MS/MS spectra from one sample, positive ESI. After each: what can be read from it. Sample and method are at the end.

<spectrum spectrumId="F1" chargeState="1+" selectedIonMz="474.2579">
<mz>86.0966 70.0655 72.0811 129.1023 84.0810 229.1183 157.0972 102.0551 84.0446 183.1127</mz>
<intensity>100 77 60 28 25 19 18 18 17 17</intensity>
<ion>"C5H12N+" "C4H8N+" "C4H10N+" "C6H13N2O+" "C5H10N+" "C10H17N2O4+" "C7H13N2O2+" "C4H8NO2+" "C4H6NO+" "C9H15N2O2+"</ion>
</spectrum>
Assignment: Ion formula probably C20H36N5O8+. A better scan would help confirm this. tR 1.4 min.

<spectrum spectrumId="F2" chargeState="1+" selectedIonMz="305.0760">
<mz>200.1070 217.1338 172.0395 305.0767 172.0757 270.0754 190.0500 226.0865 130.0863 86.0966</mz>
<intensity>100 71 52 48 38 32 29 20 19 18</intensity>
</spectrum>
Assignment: By mass alone: 86.0966 C5H12N+. tR 1.4 min.

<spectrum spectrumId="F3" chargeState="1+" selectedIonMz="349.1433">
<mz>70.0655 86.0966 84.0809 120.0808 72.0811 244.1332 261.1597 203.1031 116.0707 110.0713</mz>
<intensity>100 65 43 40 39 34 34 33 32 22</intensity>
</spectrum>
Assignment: By mass alone: 120.0808 C8H10N+, 116.0707 C5H10NO2+, 86.0966 C5H12N+, 84.0809 C5H10N+, 72.0811 C4H10N+, 70.0655 C4H8N+. tR 1.4 min.

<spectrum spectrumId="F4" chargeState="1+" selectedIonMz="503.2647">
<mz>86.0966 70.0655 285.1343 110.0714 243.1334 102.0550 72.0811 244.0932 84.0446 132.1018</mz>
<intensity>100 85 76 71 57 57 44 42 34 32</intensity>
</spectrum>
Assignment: By mass alone: 102.0550 C4H8NO2+, 86.0966 C5H12N+, 84.0446 C4H6NO+, 72.0811 C4H10N+, 70.0655 C4H8N+. tR 1.4 min.

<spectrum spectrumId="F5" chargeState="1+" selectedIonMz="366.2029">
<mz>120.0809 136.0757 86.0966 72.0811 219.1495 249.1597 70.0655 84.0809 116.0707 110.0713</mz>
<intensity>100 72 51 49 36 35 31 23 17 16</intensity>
<ion>"C8H10N+" "C8H10NO+" "C5H12N+" "C4H10N+" "C13H19N2O+ (loss of C5H9NO4)" "C14H21N2O2+ (loss of C4H7NO3)" "C4H8N+" "C5H10N+" "C5H10NO2+" "C5H8N3+"</ion>
</spectrum>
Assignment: [M+H]+ of C18H27N3O5; a weak lead is Val-Phe-Thr, CC(C)C(N)C(=O)NC(Cc1ccccc1)C(=O)NC(C(=O)O)C(C)O or something close to it. Likely class: Polypeptides. tR 1.5 min.
Chance of each structure for C18H27N3O5 [M+H]+: Val-Phe-Thr, CC(C)C(N)C(=O)NC(Cc1ccccc1)C(=O)NC(C(=O)O)C(C)O 69% | none of these 31%

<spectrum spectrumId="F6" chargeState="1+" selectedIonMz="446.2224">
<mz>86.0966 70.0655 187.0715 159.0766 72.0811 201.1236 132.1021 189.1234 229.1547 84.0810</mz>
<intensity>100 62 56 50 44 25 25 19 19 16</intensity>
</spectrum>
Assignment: By mass alone: 159.0766 C6H11N2O3+, 132.1021 C6H14NO2+, 86.0966 C5H12N+, 84.0810 C5H10N+, 72.0811 C4H10N+, 70.0655 C4H8N+. tR 1.5 min.

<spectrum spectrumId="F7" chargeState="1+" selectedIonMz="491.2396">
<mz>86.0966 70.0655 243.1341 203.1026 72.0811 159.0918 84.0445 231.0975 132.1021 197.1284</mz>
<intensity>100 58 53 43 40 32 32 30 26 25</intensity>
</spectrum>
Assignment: Ranked ion formulas (unconfirmed): C25H35N2O8+ (score 0.12, explains 97%). By mass alone: 159.0918 C10H11N2+, 86.0966 C5H12N+, 84.0445 C4H6NO+, 72.0811 C4H10N+, 70.0655 C4H8N+. tR 1.5 min.

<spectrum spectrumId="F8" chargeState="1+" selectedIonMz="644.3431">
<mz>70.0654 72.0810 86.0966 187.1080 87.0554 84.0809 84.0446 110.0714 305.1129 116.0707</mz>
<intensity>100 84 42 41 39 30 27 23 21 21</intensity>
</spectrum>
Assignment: By mass alone: 116.0707 C5H10NO2+, 87.0554 C3H7N2O+, 86.0966 C5H12N+, 84.0809 C5H10N+, 84.0446 C4H6NO+, 72.0810 C4H10N+, 70.0654 C4H8N+. tR 1.5 min.

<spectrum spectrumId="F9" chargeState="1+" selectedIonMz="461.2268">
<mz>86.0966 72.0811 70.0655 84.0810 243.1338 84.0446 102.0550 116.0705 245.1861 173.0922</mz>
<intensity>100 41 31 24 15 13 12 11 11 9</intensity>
<ion>"C5H12N+" "C4H10N+" "C4H8N+" "C5H10N+" "C11H19N2O4+" "C4H6NO+" "C4H8NO2+" "C5H10NO2+" "C12H25N2O3+" "C7H13N2O3+"</ion>
</spectrum>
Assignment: Ion C19H33N4O9+, likely [M+H]+ of C19H32N4O9; structure open. Likely class: Polypeptides. tR 1.5 min.

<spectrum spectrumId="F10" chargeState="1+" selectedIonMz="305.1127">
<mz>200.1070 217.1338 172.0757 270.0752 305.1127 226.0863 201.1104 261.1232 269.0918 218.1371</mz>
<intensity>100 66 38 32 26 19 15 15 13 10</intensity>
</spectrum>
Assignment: Ranked ion formulas (unconfirmed): C15H17N2O5+ (score 0.83, explains 78%). If right, neutral C15H16N2O5, [M+H]+. Under C15H17N2O5+: fragment formulas: 270.0752 C15H12NO4+, 269.0918 C15H13N2O3+, 261.1232 C14H17N2O3+, 226.0863 C14H12NO2+, 217.1338 C13H17N2O+, 200.1070 C13H14NO+, 172.0757 C11H10NO+. Mass differences fit H2O + NH3 to 270.0752, 2 H2O to 269.0918, CO2 to 261.1232. tR 1.5 min.

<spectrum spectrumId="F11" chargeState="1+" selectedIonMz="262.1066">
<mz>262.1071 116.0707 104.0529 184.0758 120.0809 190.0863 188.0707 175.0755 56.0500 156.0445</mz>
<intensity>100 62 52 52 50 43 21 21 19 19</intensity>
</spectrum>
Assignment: By mass alone: 120.0809 C8H10N+, 116.0707 C5H10NO2+, 56.0500 C3H6N+. tR 1.6 min.

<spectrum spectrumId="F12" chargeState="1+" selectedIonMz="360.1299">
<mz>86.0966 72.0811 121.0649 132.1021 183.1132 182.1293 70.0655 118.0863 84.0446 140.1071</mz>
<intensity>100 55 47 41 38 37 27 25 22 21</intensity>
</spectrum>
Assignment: By mass alone: 118.0863 C5H12NO2+, 86.0966 C5H12N+, 84.0446 C4H6NO+, 72.0811 C4H10N+, 70.0655 C4H8N+. tR 1.6 min.

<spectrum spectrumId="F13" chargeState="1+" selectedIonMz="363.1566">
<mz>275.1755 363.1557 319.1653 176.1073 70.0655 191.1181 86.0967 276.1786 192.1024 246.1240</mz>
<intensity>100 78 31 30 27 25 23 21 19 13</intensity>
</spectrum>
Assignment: Ranked ion formulas (unconfirmed): C18H23N2O6+ (score 0.08, explains 91%). By mass alone: 86.0967 C5H12N+, 70.0655 C4H8N+. tR 1.6 min.

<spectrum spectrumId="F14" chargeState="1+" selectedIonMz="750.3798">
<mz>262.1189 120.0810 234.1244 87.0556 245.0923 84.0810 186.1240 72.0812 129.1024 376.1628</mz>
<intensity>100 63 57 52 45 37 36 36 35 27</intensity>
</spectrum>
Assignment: By mass alone: 120.0810 C8H10N+, 87.0556 C3H7N2O+, 84.0810 C5H10N+, 72.0812 C4H10N+. tR 1.6 min.

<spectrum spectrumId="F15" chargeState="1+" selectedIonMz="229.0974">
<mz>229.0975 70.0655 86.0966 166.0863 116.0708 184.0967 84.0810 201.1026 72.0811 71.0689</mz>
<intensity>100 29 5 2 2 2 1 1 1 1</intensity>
<ion>"precursor" "C4H8N+ (loss of C9H5NO2)" "" "" "" "" "" "C12H13N2O+ (loss of CO)" "" ""</ion>
</spectrum>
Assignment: Ion formula probably C13H13N2O2+. This ion alone may not settle the call. tR 1.6 min.

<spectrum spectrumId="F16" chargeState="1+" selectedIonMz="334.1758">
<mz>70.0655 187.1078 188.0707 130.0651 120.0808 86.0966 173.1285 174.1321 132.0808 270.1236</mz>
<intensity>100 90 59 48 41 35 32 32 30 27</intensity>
<ion>"C4H8N+" "C8H15N2O3+ (loss of C9H9NO)" "C11H10NO2+ (loss of C6H14N2O2)" "C9H8N+" "C8H10N+" "C5H12N+" "C8H17N2O2+ (loss of C9H7NO2)" "" "C9H10N+" "C15H16N3O2+ (loss of C2H8O2)"</ion>
</spectrum>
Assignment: Ion formula probably C17H24N3O4+. tR 1.7 min.

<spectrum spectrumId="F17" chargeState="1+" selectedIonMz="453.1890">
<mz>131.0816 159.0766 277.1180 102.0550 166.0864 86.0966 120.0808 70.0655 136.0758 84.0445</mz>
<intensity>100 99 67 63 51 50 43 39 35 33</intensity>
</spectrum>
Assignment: By mass alone: 159.0766 C6H11N2O3+, 131.0816 C5H11N2O2+, 120.0808 C8H10N+, 102.0550 C4H8NO2+, 86.0966 C5H12N+, 84.0445 C4H6NO+, 70.0655 C4H8N+. tR 1.7 min.

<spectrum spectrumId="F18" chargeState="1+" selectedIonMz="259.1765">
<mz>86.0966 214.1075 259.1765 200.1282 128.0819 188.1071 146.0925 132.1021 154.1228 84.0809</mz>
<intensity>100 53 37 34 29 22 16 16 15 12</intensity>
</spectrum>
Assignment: By mass alone: 86.0966 C5H12N+, 84.0809 C5H10N+. tR 1.7 min.

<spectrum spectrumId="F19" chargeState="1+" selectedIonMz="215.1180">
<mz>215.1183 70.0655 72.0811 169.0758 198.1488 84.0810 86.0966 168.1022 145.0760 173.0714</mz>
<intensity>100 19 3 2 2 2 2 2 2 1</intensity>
<ion>"precursor" "C4H8N+ (loss of C9H7NO)" "C4H10N+ (loss of C9H5NO)" "C11H9N2+ (loss of C2H6O)" "" "C5H10N+ (loss of C8H5NO)" "" "" "C9H9N2+ (loss of C4H6O)" "C10H9N2O+ (loss of C3H6)"</ion>
</spectrum>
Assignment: Ion C13H15N2O+, likely [M+H]+ of C13H14N2O; structure open. tR 1.7 min.
Chance of each structure for C13H14N2O [M+H]+: 3-(pyrrolidin-1-ylmethylidene)-1H-indol-2-one, O=C1Nc2ccccc2C1=CN1CCCC1 6% | Velnacrine, Nc1c2c(nc3ccccc13)CCCC2O 5% | 3-pyrrolidin-1-yl-1H-quinolin-2-one, O=c1[nH]c2ccccc2cc1N1CCCC1 4% | none of these 85%

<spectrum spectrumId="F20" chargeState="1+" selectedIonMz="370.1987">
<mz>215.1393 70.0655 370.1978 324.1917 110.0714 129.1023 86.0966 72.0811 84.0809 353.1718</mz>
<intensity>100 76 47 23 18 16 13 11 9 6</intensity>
<ion>"C10H19N2O3+ (loss of C7H9NO3)" "C4H8N+" "precursor" "C16H26N3O4+ (loss of CH2O2)" "C5H8N3+" "C6H13N2O+" "C5H12N+" "C4H10N+" "C5H10N+" "C17H25N2O6+ (loss of NH3)"</ion>
</spectrum>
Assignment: Ion formula probably C17H28N3O6+. This ion alone may not settle the call. tR 1.7 min.

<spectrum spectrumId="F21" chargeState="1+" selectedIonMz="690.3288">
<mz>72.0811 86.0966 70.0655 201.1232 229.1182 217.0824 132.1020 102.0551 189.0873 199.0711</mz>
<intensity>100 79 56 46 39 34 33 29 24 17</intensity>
<ion>"C4H10N+" "C5H12N+" "C4H8N+" "C9H17N2O3+" "C10H17N2O4+" "" "C6H14NO2+" "C4H8NO2+" "" "C8H11N2O4+"</ion>
</spectrum>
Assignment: Ion C28H48N7O13+, likely [M+H]+ of C28H47N7O13; structure open. tR 1.8 min.

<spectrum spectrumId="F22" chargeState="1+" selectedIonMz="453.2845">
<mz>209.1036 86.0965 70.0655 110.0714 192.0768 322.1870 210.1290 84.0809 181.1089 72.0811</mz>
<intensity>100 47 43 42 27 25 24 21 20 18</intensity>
<ion>"C9H13N4O2+" "C5H12N+" "C4H8N+" "C5H8N3+" "C9H10N3O2+" "C15H24N5O3+ (loss of C6H13NO2)" "C15H16N+" "C5H10N+" "C8H13N4O+" "C4H10N+"</ion>
</spectrum>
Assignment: Ion C21H37N6O5+, likely [M+H]+ of C21H36N6O5; structure open. Likely class: Polypeptides. tR 1.8 min.

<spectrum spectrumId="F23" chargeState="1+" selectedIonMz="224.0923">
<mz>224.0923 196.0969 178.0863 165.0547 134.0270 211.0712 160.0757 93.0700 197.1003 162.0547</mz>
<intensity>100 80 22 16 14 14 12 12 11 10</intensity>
<ion>"precursor" "C10H14NO3+ (loss of CO)" "C10H12NO2+ (loss of CH2O2)" "C9H9O3+ (loss of C2H5NO)" "" "" "C10H10NO+ (loss of CH2O2 + H2O)" "C7H9+ (loss of C4H5NO4)" "" "C9H8NO2+ (loss of C2H6O2)"</ion>
</spectrum>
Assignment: Ion formula probably C11H14NO4+. tR 1.8 min.

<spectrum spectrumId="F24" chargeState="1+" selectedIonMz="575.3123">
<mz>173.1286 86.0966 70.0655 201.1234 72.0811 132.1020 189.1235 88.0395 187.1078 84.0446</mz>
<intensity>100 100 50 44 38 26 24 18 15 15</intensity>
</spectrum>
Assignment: By mass alone: 88.0395 C3H6NO2+, 86.0966 C5H12N+, 84.0446 C4H6NO+, 72.0811 C4H10N+, 70.0655 C4H8N+. tR 1.9 min.

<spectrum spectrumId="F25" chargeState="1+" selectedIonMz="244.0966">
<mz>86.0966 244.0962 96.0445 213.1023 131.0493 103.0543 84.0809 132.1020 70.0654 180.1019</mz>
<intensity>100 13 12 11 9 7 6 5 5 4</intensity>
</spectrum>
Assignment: Ion formula probably C14H14NO3+. tR 1.9 min.

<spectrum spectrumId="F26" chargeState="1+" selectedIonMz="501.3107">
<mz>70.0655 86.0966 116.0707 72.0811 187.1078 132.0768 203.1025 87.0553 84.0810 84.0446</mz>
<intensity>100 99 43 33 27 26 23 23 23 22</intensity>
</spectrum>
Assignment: By mass alone: 116.0707 C5H10NO2+, 87.0553 C3H7N2O+, 86.0966 C5H12N+, 84.0810 C5H10N+, 84.0446 C4H6NO+, 72.0811 C4H10N+, 70.0655 C4H8N+. tR 1.9 min.

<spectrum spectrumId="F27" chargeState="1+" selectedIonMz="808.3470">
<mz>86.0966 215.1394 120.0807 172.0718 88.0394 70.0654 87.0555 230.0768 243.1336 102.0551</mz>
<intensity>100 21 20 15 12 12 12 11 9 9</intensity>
<ion>"C5H12N+" "C10H19N2O3+" "C8H10N+" "C6H10N3O3+" "C3H6NO2+" "C4H8N+" "C3H7N2O+" "C8H12N3O5+" "C11H19N2O4+" "C4H8NO2+"</ion>
</spectrum>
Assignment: Ion formula probably C34H50N9O14+. tR 1.9 min.

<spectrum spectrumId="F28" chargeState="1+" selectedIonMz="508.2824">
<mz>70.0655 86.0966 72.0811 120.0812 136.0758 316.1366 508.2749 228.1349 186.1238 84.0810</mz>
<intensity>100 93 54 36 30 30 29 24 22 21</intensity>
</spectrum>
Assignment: By mass alone: 120.0812 C8H10N+, 86.0966 C5H12N+, 84.0810 C5H10N+, 72.0811 C4H10N+, 70.0655 C4H8N+. tR 2.0 min.

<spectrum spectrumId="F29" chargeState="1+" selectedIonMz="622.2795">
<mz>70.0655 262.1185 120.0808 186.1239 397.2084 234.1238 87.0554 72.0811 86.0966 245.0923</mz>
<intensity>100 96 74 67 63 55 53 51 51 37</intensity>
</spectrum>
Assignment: By mass alone: 120.0808 C8H10N+, 87.0554 C3H7N2O+, 86.0966 C5H12N+, 72.0811 C4H10N+, 70.0655 C4H8N+. tR 2.0 min.

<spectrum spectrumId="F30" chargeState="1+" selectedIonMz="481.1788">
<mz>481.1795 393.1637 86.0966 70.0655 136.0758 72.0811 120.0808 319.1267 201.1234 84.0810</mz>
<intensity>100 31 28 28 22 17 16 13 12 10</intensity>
<ion>"precursor" "" "C5H12N+" "C4H8N+" "C8H10NO+" "C4H10N+" "C8H10N+" "C14H20N2NaO5+ (loss of C6H10O5)" "C9H17N2O3+" "C5H10N+"</ion>
</spectrum>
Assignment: Ion formula probably C20H30N2NaO10+. tR 2.0 min.

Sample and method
Organism or sample type: Mus musculus
Instrument: QExactive
Time: 1 week
Material: feces
Strain: DBA/2J
Dataset: Mouse Paroxetine administration
Tags: fecal metabolome, paroxetine, mouse
Repository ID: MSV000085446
